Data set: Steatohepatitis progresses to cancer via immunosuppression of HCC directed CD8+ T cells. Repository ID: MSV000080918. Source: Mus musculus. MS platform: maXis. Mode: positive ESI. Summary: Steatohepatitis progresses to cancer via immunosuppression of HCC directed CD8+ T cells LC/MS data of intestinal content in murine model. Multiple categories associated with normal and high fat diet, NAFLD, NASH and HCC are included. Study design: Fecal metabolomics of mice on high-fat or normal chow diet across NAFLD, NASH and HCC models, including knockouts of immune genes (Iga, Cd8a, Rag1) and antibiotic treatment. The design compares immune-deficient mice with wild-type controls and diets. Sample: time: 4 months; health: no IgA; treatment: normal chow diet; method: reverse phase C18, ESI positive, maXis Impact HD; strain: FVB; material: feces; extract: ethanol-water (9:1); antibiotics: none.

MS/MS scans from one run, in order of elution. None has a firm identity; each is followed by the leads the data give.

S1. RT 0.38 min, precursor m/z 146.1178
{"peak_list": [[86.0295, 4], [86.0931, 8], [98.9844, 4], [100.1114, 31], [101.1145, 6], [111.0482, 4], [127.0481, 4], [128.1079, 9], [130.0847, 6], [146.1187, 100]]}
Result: Ion formula C7H16NO2+; adduct and structure open.

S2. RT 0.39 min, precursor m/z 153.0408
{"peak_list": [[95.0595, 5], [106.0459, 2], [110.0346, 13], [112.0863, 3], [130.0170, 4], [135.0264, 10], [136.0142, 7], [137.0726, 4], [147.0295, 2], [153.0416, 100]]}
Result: Likely formula C5H4N4O2 ([M+H]+, ion C5H5N4O2+).

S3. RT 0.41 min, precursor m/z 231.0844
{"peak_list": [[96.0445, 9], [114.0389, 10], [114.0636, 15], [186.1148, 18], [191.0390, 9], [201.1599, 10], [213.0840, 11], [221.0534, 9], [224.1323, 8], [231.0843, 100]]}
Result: Fragments with one fitting formula: 96.0445 C5H6NO+. Formula: undetermined. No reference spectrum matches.

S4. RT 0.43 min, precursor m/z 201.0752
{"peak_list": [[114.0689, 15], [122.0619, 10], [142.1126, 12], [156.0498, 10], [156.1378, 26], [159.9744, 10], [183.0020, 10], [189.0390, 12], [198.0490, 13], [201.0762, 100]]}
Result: Formula: undetermined. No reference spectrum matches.

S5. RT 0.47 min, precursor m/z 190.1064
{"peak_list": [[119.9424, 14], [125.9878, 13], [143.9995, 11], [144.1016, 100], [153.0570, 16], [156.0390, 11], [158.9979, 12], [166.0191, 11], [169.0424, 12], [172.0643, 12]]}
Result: Mass differences fit CH2O2 to 144.1016. Candidate ion formulas, none certain: C8H16NO4+ (score 0.12, explains 23%). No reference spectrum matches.

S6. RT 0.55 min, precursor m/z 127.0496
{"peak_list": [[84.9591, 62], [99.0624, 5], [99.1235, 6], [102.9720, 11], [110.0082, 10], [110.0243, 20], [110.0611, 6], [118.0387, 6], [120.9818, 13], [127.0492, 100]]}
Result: Ion formula probably C5H7N2O2+. A better scan would help confirm this.

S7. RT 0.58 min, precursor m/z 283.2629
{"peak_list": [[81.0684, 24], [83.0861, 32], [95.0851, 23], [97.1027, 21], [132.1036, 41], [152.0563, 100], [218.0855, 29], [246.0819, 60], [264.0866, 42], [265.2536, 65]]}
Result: Ion formula C18H35O2+; adduct and structure open. Some main peaks are unassigned, so the spectrum may be mixed.

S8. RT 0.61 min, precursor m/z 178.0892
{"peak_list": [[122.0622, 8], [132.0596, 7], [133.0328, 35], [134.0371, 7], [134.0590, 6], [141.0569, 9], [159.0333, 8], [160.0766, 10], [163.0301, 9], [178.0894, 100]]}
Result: Ion formula C7H16NO2S+; adduct and structure open. A better scan would help confirm this.

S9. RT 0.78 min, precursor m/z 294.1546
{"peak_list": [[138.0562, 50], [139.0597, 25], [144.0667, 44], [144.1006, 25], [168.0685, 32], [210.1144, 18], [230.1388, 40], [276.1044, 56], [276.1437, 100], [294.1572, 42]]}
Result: Ion formula probably C12H24NO7+.

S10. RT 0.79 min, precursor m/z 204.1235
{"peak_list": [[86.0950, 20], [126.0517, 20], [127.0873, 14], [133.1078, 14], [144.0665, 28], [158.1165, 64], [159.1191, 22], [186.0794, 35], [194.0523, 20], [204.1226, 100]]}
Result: Ion formula probably C9H18NO4+.

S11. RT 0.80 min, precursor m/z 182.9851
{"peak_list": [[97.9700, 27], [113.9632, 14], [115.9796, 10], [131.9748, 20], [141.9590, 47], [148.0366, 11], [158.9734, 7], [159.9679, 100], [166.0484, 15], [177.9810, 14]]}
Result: Likely inorganic or metal-containing ion. (p = 0.80)

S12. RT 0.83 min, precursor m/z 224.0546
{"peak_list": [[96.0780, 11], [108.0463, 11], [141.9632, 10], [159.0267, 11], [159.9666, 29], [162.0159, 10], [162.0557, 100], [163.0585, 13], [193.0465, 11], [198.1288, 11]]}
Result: Ion formula probably C10H10NO5+. A better scan would help confirm this.

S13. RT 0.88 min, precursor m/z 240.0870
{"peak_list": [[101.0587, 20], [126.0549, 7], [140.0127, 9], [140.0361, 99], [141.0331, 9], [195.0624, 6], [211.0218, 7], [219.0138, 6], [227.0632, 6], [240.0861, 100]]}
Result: Ion formula probably C11H14NO5+.

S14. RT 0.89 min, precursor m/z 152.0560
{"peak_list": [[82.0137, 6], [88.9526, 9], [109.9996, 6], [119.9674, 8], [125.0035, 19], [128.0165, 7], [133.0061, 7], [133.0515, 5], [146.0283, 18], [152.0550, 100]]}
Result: Ion formula probably C5H6N5O+. A better scan would help confirm this.

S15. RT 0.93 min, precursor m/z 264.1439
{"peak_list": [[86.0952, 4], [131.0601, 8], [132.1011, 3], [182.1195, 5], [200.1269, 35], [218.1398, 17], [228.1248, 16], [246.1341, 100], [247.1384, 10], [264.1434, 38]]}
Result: Ion formula C11H22NO6+; adduct and structure open. A better scan would help confirm this. (p = 0.92).
Peaks:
  200.1269: C10H18NO3+ loss of CH2O2 + H2O
  246.1341: C11H20NO5+ loss of H2O
  264.1434: C11H22NO6+ (precursor)
